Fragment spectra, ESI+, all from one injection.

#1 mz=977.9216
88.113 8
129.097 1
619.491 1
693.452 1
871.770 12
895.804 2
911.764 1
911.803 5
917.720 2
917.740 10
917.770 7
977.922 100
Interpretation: Ion formula probably C62H122NO6+. The selected precursor is its M+1 isotope peak. Eluted at 11.1 min.

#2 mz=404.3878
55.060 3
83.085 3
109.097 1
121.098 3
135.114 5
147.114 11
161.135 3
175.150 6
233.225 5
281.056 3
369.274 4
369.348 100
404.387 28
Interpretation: Ion formula probably C27H50NO+. Eluted at 6.1 min.

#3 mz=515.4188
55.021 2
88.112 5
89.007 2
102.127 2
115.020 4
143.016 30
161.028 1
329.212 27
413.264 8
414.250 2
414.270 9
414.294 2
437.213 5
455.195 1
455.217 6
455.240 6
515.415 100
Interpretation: Low-mass fragments fit 102.127 C6H16N+, 88.112 C5H14N+. Formula: undetermined. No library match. Eluted at 13.4 min.

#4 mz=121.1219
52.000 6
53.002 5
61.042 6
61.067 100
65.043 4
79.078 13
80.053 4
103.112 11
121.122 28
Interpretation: Losses from the precursor: H2O to 103.112. Ion formula probably C6H17O2+. Much of the strong signal is not assigned to this ion. Eluted at 5.5 min.

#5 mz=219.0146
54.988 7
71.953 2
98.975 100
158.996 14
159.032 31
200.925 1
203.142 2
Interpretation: Likely calcium adduct ion: CaC4H9N3O5+. Eluted at 14.0 min.

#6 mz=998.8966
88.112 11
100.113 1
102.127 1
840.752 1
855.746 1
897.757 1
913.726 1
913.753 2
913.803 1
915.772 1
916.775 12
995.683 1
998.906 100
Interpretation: Low-mass fragments fit 100.113 C6H14N+, 88.112 C5H14N+. Formula: undetermined. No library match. Eluted at 10.8 min.

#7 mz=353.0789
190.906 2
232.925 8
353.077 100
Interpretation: Ion formula probably C18H18KO5+. Another ion of the same compound would help confirm this. Eluted at 0.6 min.

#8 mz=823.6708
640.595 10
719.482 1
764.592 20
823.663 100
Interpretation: Likely formula C46H93N2O6P ([M+Na]+, ion C46H93N2NaO6P+). A better scan would help confirm this. Eluted at 8.0 min.

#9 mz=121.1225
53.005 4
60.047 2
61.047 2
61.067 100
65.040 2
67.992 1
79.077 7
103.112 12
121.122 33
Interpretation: Losses from the precursor: H2O to 103.112. Ion formula probably C6H17O2+. Much of the strong signal is not assigned to this ion. Eluted at 12.6 min.

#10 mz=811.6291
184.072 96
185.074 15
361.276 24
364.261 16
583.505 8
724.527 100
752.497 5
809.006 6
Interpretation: Likely formula C46H84NO7P ([M+NH4]+, ion C46H88N2O7P+). Eluted at 6.7 min.

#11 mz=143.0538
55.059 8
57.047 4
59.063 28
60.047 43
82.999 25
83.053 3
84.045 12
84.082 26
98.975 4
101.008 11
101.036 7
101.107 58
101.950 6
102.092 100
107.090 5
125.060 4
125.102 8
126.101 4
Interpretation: Formula: undetermined. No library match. Eluted at 18.0 min.

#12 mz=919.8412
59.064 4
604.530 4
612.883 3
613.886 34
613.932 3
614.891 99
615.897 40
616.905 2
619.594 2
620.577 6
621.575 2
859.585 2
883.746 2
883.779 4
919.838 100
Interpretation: Ion formula C57H111N2O6+; adduct and structure open. Another ion of the same compound would help confirm this. Eluted at 10.9 min.

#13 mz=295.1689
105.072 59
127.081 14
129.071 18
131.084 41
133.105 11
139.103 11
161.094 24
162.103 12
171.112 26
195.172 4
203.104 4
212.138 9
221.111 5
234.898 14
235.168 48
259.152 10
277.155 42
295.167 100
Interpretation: Ion formula probably C20H23O2+. Eluted at 1.1 min.

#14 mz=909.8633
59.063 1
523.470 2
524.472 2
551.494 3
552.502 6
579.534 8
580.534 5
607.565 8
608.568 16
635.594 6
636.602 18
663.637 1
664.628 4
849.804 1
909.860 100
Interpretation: Ion formula probably C57H114NO6+. Eluted at 11.3 min.

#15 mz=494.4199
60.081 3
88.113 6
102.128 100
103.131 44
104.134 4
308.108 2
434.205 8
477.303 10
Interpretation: Low-mass fragments fit 102.128 C6H16N+, 88.113 C5H14N+. Formula: undetermined. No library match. Eluted at 12.4 min.

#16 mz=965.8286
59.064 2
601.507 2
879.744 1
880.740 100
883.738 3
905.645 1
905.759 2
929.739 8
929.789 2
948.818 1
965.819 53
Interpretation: Ion formula probably C61H109N2O6+. Another ion of the same compound would help confirm this. Eluted at 10.4 min.

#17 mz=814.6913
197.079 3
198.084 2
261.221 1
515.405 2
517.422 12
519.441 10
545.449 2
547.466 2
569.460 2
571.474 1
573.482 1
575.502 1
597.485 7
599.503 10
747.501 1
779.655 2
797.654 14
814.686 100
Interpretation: Losses from the precursor: H2O + NH3 to 779.655. Ion formula C51H92NO6+; adduct and structure open. Likely class: Glycerolipids. Eluted at 9.5 min.

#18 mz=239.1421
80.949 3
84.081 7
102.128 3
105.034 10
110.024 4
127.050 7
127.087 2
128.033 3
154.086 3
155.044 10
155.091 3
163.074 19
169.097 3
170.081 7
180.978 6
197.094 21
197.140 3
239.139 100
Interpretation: Losses from the precursor: C3H6 to 197.094. Low-mass fragments fit 102.128 C6H16N+. Formula: undetermined. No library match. Eluted at 12.8 min.

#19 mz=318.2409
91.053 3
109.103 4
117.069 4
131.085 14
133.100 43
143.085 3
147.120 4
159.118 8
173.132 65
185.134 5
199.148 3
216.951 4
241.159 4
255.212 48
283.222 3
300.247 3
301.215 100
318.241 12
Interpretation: Tentatively dehydroabietic acid, CC(C)c1ccc2c(c1)CCC1C(C)(C(=O)O)CCCC21C or a related isomer (C20H28O2, [M+NH4]+). Likely class: Prenol lipids. Eluted at 1.5 min.
Candidates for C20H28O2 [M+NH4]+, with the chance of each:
- 32% dehydroabietic acid, CC(C)c1ccc2c(c1)CCC1C(C)(C(=O)O)CCCC21C
- 11% CC(C)c1ccc2c(c1)CCC1C(C)(OC=O)CCCC21C
- 3% CC(C)c1ccc2c(c1)CCC1C2(C)CCC(O)C1(C)C=O
- 54% none of these

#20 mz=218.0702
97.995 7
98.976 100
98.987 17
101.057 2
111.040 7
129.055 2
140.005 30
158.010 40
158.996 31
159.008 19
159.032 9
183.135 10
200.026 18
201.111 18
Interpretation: Likely calcium adduct ion: CaC7H16NO4+. Eluted at 1.4 min.

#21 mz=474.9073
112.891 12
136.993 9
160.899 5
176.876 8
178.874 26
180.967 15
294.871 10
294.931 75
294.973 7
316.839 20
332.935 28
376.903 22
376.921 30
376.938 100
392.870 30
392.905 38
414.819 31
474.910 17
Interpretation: Likely inorganic or metal-containing ion. Eluted at 0.4 min.

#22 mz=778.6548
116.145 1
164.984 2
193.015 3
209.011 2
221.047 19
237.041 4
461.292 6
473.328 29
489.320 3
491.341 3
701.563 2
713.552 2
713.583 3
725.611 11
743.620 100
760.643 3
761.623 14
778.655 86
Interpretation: Losses from the precursor: H2O + NH3 to 743.620. Ion formula probably C47H88NO7+. This spectrum alone may not be enough to confirm it. Eluted at 13.9 min.

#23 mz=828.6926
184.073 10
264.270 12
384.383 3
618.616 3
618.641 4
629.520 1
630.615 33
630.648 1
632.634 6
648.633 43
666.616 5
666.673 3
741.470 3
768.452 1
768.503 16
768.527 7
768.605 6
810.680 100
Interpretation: Losses from the precursor: H2O to 810.680. Likely formula C48H93NO9 ([M+H]+, ion C48H94NO9+). Eluted at 8.3 min.

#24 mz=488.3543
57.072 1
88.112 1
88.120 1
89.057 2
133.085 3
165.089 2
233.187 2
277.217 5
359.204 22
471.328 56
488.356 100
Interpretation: Losses from the precursor: NH3 to 471.328. Tentatively CC(C)(C)CC(C)(C)c1ccc(OCCOCCOCCOCCOCCOCCO)cc1 or a related isomer (C26H46O7, [M+NH4]+). Likely class: Benzene and substituted derivatives. Eluted at 17.5 min.
Candidates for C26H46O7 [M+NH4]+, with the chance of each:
- 45% CC(C)(C)CC(C)(C)c1ccc(OCCOCCOCCOCCOCCOCCO)cc1
- 55% none of these

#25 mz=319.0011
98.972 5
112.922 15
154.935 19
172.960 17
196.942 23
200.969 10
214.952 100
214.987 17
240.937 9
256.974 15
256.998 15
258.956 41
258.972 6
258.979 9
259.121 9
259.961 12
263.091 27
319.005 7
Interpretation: Likely inorganic or metal-containing ion. Eluted at 18.8 min.

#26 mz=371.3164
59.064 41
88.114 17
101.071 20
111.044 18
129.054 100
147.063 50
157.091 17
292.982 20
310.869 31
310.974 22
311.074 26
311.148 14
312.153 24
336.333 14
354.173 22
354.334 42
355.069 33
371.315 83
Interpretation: Ion formula probably C22H43O4+. Much of the strong signal is not assigned to this ion. Eluted at 18.8 min.

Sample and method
Species: Homo sapiens
Material: plasma
Project: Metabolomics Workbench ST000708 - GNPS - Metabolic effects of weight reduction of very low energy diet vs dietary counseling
